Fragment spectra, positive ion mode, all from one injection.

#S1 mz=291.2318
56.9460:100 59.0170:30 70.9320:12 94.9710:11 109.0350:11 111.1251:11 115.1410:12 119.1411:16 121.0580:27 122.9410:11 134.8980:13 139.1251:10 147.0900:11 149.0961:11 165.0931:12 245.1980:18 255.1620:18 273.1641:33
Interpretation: Tentative composition C19H31O2+. Some main peaks are unassigned, so the spectrum may be mixed. Eluted at 58.3 min.

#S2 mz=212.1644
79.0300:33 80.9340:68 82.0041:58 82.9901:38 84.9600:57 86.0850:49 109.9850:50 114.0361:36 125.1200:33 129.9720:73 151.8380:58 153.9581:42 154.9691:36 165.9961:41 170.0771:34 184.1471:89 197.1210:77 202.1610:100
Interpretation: Tentative composition C12H22NO2+. Eluted at 58.3 min.

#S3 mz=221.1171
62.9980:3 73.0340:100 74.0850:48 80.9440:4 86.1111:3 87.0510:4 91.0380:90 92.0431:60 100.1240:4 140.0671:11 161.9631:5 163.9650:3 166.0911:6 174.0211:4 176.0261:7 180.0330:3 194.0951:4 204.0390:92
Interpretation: Tentative composition C13H17O3+. Some main peaks are unassigned, so the spectrum may be mixed. Eluted at 58.3 min.

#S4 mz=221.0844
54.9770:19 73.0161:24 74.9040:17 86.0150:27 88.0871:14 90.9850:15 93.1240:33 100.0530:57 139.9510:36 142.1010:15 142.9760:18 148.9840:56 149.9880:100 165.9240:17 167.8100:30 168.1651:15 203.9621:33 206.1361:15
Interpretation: No formula scored well. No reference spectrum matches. Eluted at 58.3 min.

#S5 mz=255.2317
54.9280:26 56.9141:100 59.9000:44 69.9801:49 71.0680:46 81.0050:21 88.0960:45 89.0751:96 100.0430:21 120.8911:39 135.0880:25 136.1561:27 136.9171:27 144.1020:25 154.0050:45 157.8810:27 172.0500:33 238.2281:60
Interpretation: Tentative composition C16H31O2+. Some main peaks are unassigned, so the spectrum may be mixed. Eluted at 58.3 min.

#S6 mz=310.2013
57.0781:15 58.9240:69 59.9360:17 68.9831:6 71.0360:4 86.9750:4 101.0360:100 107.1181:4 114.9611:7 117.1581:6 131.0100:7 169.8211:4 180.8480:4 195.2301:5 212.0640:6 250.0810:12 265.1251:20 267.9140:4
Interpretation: Tentative composition C17H28NO4+. Some main peaks are unassigned, so the spectrum may be mixed. Eluted at 58.4 min.

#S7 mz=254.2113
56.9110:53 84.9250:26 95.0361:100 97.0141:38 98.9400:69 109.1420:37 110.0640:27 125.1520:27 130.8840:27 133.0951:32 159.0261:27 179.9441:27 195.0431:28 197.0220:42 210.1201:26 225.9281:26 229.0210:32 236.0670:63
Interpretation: Tentative composition C15H28NO2+. Some main peaks are unassigned, so the spectrum may be mixed. Eluted at 58.4 min.

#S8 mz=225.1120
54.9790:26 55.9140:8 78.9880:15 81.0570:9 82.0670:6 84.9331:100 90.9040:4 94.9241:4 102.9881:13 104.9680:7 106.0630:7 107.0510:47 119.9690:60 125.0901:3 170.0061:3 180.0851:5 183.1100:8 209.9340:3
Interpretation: Composition C12H17O4+; not identified further. A better scan would help confirm this. Some main peaks are unassigned, so the spectrum may be mixed. Eluted at 58.4 min.

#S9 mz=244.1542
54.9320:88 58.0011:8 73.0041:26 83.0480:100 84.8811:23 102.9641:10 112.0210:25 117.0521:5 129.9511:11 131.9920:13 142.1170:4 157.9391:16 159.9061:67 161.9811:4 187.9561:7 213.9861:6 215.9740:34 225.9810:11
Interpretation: Tentative composition C12H22NO4+. Some main peaks are unassigned, so the spectrum may be mixed. Eluted at 58.4 min.

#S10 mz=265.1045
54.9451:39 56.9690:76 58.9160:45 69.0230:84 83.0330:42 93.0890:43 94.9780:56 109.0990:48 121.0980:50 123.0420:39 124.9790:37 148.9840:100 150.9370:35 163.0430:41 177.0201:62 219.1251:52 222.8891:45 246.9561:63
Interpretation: Tentative composition C12H18NaO5+. Eluted at 58.4 min.

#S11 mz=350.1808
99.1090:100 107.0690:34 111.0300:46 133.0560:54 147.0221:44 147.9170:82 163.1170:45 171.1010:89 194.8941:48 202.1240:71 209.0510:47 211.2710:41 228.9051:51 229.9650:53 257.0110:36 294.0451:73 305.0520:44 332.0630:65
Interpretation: No formula scored well. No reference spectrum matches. Eluted at 58.4 min.

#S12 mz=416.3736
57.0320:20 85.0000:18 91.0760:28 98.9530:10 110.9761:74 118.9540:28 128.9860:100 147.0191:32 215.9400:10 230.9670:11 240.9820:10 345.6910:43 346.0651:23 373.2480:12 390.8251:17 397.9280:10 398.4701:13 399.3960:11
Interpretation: Tentative composition C24H50NO4+. Some main peaks are unassigned, so the spectrum may be mixed. Eluted at 58.4 min.

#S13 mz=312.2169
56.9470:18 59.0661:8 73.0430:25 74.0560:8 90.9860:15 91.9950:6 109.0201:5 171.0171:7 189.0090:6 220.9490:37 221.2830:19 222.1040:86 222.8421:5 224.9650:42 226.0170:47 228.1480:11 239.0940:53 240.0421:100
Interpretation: Tentative composition C17H30NO4+. Some main peaks are unassigned, so the spectrum may be mixed. Eluted at 58.4 min.

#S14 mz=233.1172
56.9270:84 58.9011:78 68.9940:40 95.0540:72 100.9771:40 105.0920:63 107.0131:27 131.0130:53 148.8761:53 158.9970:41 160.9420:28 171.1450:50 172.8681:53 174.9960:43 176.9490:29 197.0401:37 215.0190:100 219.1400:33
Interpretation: Tentative composition C14H17O3+. Some main peaks are unassigned, so the spectrum may be mixed. Eluted at 58.5 min.

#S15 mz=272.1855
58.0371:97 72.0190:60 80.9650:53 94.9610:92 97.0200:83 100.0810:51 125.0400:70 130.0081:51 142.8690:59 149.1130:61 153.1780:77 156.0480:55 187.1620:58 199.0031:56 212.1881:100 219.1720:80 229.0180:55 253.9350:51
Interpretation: Tentative composition C14H26NO4+. Some main peaks are unassigned, so the spectrum may be mixed. Eluted at 58.5 min.

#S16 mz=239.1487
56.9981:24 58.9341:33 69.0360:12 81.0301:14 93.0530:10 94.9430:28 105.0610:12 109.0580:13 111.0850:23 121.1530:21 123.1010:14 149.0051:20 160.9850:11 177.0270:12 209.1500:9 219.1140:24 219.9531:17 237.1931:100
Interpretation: No formula scored well. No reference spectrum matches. Eluted at 58.5 min.

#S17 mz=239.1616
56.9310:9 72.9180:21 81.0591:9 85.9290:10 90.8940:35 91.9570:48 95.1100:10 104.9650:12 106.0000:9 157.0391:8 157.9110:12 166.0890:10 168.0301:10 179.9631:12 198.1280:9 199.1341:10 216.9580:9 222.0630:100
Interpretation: No formula scored well. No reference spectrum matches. Eluted at 58.5 min.

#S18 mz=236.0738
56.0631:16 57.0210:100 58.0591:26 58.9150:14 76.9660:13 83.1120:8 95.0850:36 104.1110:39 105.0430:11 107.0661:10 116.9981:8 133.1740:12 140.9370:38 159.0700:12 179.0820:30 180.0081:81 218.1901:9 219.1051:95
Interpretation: Ion C12H14NO2S+, likely [M+H]+ of C12H13NO2S; structure open. Eluted at 58.5 min.

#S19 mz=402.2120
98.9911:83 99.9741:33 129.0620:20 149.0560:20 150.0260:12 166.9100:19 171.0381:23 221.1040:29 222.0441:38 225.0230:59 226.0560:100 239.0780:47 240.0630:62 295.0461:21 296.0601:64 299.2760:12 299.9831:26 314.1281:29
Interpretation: Likely siloxane background ion. A better scan would help confirm this. Eluted at 58.5 min.

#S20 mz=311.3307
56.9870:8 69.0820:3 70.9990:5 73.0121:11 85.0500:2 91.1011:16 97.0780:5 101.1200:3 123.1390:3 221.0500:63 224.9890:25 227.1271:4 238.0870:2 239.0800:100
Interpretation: Likely siloxane background ion. A better scan would help confirm this. Eluted at 58.5 min.

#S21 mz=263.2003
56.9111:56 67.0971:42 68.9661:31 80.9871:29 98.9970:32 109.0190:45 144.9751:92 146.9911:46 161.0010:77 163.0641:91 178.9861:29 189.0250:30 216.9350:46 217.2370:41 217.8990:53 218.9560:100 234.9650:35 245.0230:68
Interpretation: No formula scored well. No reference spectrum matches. Eluted at 58.5 min.

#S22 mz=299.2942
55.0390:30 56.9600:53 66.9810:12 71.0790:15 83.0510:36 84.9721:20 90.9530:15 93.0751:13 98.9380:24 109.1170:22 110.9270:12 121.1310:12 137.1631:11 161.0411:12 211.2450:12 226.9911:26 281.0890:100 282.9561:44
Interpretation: Tentative composition C19H39O2+. Eluted at 58.5 min.

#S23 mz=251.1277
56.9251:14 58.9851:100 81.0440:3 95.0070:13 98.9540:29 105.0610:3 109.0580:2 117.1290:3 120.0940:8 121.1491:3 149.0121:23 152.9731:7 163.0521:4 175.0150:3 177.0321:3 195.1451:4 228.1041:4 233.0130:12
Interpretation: Composition C14H19O4+; not identified further. A better scan would help confirm this. Some main peaks are unassigned, so the spectrum may be mixed. Eluted at 58.5 min.

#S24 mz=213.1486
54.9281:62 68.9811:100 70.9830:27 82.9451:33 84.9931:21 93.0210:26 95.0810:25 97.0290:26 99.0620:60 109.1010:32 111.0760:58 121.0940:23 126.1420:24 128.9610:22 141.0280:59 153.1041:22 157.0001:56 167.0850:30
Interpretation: Tentative composition C12H21O3+. The call may need more than this one scan. Some main peaks are unassigned, so the spectrum may be mixed. Eluted at 58.5 min.

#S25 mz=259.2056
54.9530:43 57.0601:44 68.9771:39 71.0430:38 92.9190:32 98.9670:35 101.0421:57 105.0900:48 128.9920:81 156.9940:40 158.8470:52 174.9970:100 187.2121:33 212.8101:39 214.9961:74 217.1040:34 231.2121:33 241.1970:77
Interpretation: Tentative composition C18H27O+. Some main peaks are unassigned, so the spectrum may be mixed. Eluted at 58.5 min.

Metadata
Species: Homo sapiens
MS platform: Orbitrap Eclipse
Sample: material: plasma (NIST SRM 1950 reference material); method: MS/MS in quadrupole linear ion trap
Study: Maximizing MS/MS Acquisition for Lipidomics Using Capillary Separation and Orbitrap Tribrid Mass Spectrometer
Keywords: lipidomics, nanoLC, tribrid instrument
